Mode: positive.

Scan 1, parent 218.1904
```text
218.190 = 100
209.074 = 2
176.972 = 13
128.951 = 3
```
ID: Best ion formula, uncertain: C15H24N+. Observed at 8.2 min.

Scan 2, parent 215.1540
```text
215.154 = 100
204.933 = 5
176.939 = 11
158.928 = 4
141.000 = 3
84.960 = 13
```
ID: Likely inorganic or metal-containing ion. Observed at 8.2 min.

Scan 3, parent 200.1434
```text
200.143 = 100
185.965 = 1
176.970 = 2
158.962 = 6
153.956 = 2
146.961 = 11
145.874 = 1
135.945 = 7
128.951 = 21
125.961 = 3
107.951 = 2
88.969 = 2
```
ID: Likely inorganic or metal-containing ion. Observed at 8.6 min.

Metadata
Listed for the study as a whole: Pseudomonas, Bacillus, Melon
MS platform: Q Exactive
Study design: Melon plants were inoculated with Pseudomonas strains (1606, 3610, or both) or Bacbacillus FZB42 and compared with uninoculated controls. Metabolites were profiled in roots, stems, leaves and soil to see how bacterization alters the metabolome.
Treatment: uninoculated control
Material: soil
Data set: bacterized plants
